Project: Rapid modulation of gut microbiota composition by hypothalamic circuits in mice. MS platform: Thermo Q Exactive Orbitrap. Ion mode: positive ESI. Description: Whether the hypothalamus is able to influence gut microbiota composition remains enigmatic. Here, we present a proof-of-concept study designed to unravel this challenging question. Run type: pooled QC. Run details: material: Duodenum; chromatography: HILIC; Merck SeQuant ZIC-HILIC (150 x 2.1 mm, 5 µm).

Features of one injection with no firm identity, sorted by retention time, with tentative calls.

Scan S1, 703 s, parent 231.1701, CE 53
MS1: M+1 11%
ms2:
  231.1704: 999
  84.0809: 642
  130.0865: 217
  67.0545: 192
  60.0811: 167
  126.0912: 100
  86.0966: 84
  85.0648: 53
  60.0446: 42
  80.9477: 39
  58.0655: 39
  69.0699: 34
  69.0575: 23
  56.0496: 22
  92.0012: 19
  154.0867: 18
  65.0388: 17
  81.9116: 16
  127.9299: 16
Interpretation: Likely (5-acetamido-5-carboxypentyl)-trimethylazanium, CC(=O)NC(CCCC[N+](C)(C)C)C(=O)O (C11H23N2O3, [M]+). (p = 0.76).
Fragment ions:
- 58.0655 C3H8N+ dimethyliminium
- 60.0446 C2H6NO+
- 60.0811 C3H10N+ protonated trimethylamine
- 67.0545 C5H7+
- 69.0699 C5H9+
- 84.0809 C5H10N+
- 85.0648 C5H9O+
- 86.0966 C5H12N+
- 126.0912 C7H12NO+
- 130.0865 C6H12NO2+
- 231.1704 C11H23N2O3+ precursor
Chance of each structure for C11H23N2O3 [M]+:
- (5-acetamido-5-carboxypentyl)-trimethylazanium, CC(=O)NC(CCCC[N+](C)(C)C)C(=O)O (76%)
- something else (24%)

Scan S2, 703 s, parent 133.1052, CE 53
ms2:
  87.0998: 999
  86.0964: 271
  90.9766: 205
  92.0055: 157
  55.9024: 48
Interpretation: Composition C6H14NO2+; not identified further. What was isolated is the M+1 isotope of that ion. The spectrum may be mixed.

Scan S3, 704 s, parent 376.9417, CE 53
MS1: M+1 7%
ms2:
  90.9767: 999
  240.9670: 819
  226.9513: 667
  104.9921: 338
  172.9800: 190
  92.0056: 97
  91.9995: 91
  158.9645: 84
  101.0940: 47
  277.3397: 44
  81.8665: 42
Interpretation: Probably not a sample metabolite as such: salt cluster ion, C6H3O6F6Na4+. (p = 0.94)

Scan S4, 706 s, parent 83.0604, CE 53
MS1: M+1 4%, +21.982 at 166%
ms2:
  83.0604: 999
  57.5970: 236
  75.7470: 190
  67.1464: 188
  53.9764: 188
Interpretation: Composition C4H7N2+; not identified further. This scan alone may not settle the call.

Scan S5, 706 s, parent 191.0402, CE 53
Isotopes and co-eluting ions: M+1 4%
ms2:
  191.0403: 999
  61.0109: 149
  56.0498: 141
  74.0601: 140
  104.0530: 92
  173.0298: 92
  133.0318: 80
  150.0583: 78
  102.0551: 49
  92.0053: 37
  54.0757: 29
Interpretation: Mass differences fit H2O to 173.0298. Formula: undetermined. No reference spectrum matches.

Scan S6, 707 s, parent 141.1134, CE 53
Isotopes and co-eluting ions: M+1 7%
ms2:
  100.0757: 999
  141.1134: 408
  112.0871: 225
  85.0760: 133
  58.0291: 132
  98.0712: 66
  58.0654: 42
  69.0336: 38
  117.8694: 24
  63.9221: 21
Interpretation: Composition C6H13N4+; not identified further.

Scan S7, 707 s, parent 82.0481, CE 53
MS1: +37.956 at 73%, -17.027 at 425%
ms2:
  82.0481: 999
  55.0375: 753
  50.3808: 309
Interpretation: Composition C4H5N2+; not identified further. What was isolated is the M+1 isotope of that ion.

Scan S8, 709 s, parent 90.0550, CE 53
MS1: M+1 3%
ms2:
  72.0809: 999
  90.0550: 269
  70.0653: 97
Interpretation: Composition C3H8NO2+; not identified further. May be an in-source fragment. Much of the strong signal is not assigned to this ion.

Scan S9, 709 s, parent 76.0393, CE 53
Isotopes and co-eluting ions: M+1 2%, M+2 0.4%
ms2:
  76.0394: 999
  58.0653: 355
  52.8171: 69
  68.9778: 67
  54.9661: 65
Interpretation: Composition C2H6NO2+; not identified further.

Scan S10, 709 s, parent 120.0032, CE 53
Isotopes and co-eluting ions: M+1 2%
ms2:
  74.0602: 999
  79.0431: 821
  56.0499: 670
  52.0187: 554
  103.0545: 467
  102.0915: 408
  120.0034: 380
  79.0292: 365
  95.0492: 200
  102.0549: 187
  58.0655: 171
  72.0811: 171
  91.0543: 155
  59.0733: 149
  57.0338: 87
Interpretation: Formula: undetermined. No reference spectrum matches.

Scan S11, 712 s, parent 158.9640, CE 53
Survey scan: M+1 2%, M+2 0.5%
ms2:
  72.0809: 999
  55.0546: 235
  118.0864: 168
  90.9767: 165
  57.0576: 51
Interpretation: Formula: undetermined. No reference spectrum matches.

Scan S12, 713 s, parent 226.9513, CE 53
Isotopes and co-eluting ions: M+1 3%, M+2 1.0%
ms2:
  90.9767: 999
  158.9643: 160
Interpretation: Probably not a sample metabolite as such: salt cluster ion, C3HO4F3Na3+. (p = 0.97)

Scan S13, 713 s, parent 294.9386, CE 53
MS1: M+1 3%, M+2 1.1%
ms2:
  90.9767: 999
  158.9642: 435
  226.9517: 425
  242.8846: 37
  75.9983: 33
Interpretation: Reads as inorganic or metal-containing ion. (p = 0.80)

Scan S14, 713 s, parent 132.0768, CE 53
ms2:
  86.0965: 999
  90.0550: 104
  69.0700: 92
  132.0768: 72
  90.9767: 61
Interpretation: Composition C4H10N3O2+; not identified further. Much of the strong signal is not assigned to this ion. The spectrum may be mixed.

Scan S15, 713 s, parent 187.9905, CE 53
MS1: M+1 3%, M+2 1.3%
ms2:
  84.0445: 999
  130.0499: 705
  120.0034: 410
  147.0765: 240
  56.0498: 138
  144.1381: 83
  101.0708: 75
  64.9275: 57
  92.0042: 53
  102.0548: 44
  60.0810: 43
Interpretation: Formula: undetermined. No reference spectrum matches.
